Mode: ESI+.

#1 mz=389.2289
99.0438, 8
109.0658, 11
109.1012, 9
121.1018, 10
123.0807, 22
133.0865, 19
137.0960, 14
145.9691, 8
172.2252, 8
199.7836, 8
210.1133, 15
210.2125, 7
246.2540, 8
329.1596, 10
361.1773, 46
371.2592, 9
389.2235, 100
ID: Fragments with one fitting formula: 133.0865 C6H13O3+, 123.0807 C8H11O+, 121.1018 C9H13+, 109.1012 C8H13+. Possible markers: 133.0865 (polyethylene glycol unit). No formula scored well. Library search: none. tR 2.3 min.

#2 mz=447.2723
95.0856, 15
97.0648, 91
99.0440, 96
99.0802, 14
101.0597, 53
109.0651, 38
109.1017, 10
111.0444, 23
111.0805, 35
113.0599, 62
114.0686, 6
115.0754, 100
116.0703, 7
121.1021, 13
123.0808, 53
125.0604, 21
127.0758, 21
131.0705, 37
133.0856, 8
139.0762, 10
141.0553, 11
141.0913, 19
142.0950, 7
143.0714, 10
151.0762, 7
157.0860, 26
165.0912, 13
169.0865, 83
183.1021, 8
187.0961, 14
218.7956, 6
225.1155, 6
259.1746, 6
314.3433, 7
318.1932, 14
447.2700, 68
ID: Fragments with one fitting formula: 151.0762 C9H11O2+, 141.0913 C8H13O2+, 141.0553 C7H9O3+, 139.0762 C8H11O2+, 131.0705 C6H11O3+, 127.0758 C7H11O2+, 125.0604 C7H9O2+, 123.0808 C8H11O+, 121.1021 C9H13+, 116.0703 C5H10NO2+, 113.0599 C6H9O2+, 111.0444 C6H7O2+, 109.1017 C8H13+, 109.0651 C7H9O+, 95.0856 C7H11+. Ranked ion formulas (unconfirmed): C26H39O6+ 0.13. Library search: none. tR 2.4 min.

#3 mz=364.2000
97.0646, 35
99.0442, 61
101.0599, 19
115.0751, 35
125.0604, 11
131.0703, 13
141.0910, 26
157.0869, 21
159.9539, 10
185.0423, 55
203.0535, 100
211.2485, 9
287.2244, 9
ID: Fragments with one fitting formula: 157.0869 C8H13O3+, 125.0604 C7H9O2+, 101.0599 C5H9O2+, 99.0442 C5H7O2+. No formula scored well. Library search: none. tR 2.4 min.

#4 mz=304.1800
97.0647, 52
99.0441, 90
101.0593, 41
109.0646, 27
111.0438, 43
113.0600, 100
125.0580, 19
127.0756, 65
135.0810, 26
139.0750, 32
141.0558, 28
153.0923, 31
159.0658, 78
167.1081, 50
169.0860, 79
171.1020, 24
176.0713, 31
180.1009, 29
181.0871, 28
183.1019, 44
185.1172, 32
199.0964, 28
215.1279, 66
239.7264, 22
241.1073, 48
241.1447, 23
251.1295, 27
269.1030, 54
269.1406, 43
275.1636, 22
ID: Fragments with one fitting formula: 127.0756 C7H11O2+, 113.0600 C6H9O2+. No formula scored well. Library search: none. tR 2.4 min.

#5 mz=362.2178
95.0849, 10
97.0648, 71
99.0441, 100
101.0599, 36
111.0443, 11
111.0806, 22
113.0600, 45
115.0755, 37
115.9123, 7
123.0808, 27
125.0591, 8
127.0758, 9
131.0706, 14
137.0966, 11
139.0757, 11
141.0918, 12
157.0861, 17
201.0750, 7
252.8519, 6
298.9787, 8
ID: Ion C17H32NO7+, likely [M+NH4]+ of C17H28O7; structure open. (p = 0.79). tR 2.4 min.
Assigned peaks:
- m/z 95.0849 C7H11+
- m/z 97.0648 C6H9O+
- m/z 99.0441 C5H7O2+
- m/z 101.0599 C5H9O2+
- m/z 111.0443 C6H7O2+
- m/z 111.0806 C7H11O+
- m/z 113.0600 C6H9O2+
- m/z 115.0755 C6H11O2+
- m/z 123.0808 C8H11O+
- m/z 125.0591 C7H9O2+
- m/z 127.0758 C7H11O2+
- m/z 131.0706 C6H11O3+
- m/z 137.0966 C9H13O+
- m/z 139.0757 C8H11O2+
- m/z 141.0918 C8H13O2+
- m/z 157.0861 C8H13O3+

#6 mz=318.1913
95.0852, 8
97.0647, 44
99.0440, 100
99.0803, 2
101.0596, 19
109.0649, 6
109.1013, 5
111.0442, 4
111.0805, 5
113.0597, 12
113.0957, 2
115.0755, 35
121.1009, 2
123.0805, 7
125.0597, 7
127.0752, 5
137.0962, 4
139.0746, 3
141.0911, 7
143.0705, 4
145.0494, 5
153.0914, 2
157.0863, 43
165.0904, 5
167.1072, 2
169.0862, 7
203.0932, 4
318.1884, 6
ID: Ion C15H28NO6+, likely [M+NH4]+ of C15H24O6; structure open. (p = 0.87). tR 2.4 min.
Chance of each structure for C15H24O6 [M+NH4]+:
- CC=COC1C(C2COC(C)(C)O2)OC2OC(C)(C)OC21: 0.11
- something else: 0.89
Assigned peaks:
- m/z 95.0852 C7H11+
- m/z 97.0647 C6H9O+
- m/z 99.0440 C5H7O2+
- m/z 101.0596 C5H9O2+
- m/z 109.0649 C7H9O+
- m/z 109.1013 C8H13+
- m/z 111.0442 C6H7O2+
- m/z 111.0805 C7H11O+
- m/z 113.0597 C6H9O2+
- m/z 115.0755 C6H11O2+
- m/z 123.0805 C8H11O+
- m/z 125.0597 C7H9O2+
- m/z 127.0752 C7H11O2+
- m/z 137.0962 C9H13O+
- m/z 141.0911 C8H13O2+
- m/z 145.0494 C6H9O4+
- m/z 157.0863 C8H13O3+
- m/z 165.0904 C10H13O2+
- m/z 169.0862 C9H13O3+
- m/z 318.1884 C15H28NO6+ (precursor)

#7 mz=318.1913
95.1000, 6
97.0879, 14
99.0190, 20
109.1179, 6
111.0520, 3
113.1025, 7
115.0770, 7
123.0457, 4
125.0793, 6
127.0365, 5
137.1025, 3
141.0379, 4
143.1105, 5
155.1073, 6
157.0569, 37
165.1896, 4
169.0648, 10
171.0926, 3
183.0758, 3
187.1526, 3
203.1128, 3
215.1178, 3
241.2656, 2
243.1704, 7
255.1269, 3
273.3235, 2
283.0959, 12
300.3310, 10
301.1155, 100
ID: Ion formula C15H28NO6+; adduct and structure open. A better scan would help confirm this. Some main peaks are unassigned, so the spectrum may be mixed. tR 2.4 min.

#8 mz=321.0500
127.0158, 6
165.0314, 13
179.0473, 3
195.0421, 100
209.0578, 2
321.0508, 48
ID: Ranked ion formulas (unconfirmed): C8H19O9P2+ 0.85. The first would be C8H18O9P2 as [M+H]+. Under C8H19O9P2+: fragment formulas: 195.0421 C6H12O5P+, 165.0314 C5H10O4P+, 127.0158 C2H8O4P+. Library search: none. tR 2.5 min.

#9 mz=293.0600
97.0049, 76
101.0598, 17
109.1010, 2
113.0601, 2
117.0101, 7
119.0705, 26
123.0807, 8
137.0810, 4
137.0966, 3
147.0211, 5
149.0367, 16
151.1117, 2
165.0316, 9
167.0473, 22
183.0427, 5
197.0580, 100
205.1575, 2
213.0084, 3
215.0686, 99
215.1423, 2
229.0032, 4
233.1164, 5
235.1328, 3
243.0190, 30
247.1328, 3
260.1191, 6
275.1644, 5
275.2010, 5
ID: Fragments with one fitting formula: 123.0807 C8H11O+, 101.0598 C5H9O2+. No formula scored well. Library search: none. tR 2.5 min.

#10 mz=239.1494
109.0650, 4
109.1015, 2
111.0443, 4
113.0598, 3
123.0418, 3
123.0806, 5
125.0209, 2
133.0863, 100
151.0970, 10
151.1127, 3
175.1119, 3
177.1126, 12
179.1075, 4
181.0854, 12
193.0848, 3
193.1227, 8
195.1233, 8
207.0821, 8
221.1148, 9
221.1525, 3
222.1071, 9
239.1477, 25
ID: Likely pentaethylene glycol, OCCOCCOCCOCCOCCO (C10H22O6, [M+H]+). (p = 0.87). tR 2.5 min.
Chance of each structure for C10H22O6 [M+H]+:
- pentaethylene glycol, OCCOCCOCCOCCOCCO: 0.87
- something else: 0.13
Assigned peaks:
- m/z 111.0443 C6H7O2+
- m/z 123.0806 C8H11O+
- m/z 133.0863 C6H13O3+ from *CCOCCOCCO
- m/z 151.0970 C6H15O4+ from *OCCOCCOCCO
- m/z 177.1126 C8H17O4+ from *CCOCCOCCOCCO
- m/z 195.1233 C8H19O5+ loss of C2H4O
- m/z 239.1477 C10H23O6+ (precursor)

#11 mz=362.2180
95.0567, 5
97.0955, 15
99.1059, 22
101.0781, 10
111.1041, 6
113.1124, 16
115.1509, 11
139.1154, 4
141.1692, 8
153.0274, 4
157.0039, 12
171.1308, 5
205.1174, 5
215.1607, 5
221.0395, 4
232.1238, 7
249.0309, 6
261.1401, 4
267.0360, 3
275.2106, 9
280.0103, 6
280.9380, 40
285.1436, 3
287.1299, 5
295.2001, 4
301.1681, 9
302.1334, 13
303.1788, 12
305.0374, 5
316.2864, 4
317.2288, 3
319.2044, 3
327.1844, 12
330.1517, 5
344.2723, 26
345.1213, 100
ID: Ion formula C17H32NO7+; adduct and structure open. A better scan would help confirm this. tR 2.6 min.

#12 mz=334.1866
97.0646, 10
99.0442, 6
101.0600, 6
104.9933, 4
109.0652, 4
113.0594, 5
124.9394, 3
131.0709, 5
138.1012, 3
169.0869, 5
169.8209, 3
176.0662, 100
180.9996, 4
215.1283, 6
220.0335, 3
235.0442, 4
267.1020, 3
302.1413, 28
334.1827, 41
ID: Best ion formula, uncertain: C15H28NO7+. This spectrum alone may not be enough to confirm it. tR 2.6 min.

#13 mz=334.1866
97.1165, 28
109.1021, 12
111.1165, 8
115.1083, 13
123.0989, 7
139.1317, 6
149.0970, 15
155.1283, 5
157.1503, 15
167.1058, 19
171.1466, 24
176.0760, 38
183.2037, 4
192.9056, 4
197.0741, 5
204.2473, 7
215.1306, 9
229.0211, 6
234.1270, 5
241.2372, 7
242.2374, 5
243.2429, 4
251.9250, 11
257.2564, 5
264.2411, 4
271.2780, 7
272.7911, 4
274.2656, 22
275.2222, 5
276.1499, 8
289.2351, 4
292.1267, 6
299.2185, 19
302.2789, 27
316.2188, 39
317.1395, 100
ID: Fragments with one fitting formula: 111.1165 C8H15+, 109.1021 C8H13+. No formula scored well. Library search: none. tR 2.6 min.

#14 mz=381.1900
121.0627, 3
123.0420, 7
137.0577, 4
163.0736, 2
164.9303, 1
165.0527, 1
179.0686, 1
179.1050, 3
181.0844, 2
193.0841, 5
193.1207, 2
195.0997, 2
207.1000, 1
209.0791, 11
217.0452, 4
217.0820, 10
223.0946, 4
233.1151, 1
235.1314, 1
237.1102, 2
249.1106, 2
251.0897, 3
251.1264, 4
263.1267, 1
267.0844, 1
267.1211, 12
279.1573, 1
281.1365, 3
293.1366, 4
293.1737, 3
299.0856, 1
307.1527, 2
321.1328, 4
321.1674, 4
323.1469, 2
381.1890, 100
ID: Ion C18H30NaO7+, likely [M+Na]+ of C18H30O7; structure open. (p = 0.86). tR 2.6 min.
Assigned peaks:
- m/z 121.0627 C6H10NaO+
- m/z 123.0420 C5H8NaO2+
- m/z 137.0577 C6H10NaO2+
- m/z 163.0736 C8H12NaO2+
- m/z 165.0527 C7H10NaO3+
- m/z 179.0686 C8H12NaO3+
- m/z 179.1050 C9H16NaO2+
- m/z 181.0844 C8H14NaO3+
- m/z 193.0841 C9H14NaO3+
- m/z 193.1207 C10H18NaO2+
- m/z 195.0997 C9H16NaO3+
- m/z 207.1000 C10H16NaO3+
- m/z 209.0791 C9H14NaO4+
- m/z 223.0946 C10H16NaO4+
- m/z 233.1151 C12H18NaO3+
- m/z 235.1314 C12H20NaO3+
- m/z 237.1102 C11H18NaO4+
- m/z 249.1106 C12H18NaO4+
- m/z 251.0897 C11H16NaO5+
- m/z 251.1264 C12H20NaO4+
- m/z 263.1267 C13H20NaO4+
- m/z 267.0844 C11H16NaO6+
- m/z 267.1211 C12H20NaO5+
- m/z 279.1573 C14H24NaO4+
- m/z 281.1365 C13H22NaO5+
- m/z 293.1366 C14H22NaO5+ loss of C4H8O2
- m/z 293.1737 C15H26NaO4+ loss of C3H4O3
- m/z 307.1527 C15H24NaO5+ loss of C3H6O2
- m/z 321.1328 C15H22NaO6+ loss of C3H8O
- m/z 321.1674 C16H26NaO5+ loss of C2H4O2
- m/z 323.1469 C15H24NaO6+ loss of C3H6O
- m/z 381.1890 C18H30NaO7+ (precursor)

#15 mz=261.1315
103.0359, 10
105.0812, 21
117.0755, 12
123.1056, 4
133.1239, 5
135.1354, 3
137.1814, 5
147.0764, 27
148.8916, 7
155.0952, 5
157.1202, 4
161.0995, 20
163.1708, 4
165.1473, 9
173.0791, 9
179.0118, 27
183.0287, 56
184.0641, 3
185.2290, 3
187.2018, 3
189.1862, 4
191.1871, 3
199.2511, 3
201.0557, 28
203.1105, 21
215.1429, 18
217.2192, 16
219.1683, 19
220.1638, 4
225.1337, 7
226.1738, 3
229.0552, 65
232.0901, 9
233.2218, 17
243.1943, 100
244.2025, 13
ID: Ion formula C10H22NaO6+; adduct and structure open. This ion alone may not settle the call. tR 2.7 min.

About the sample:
Organism or sample type: Homo sapiens
Acquired on: LTQ Velos ETD
Run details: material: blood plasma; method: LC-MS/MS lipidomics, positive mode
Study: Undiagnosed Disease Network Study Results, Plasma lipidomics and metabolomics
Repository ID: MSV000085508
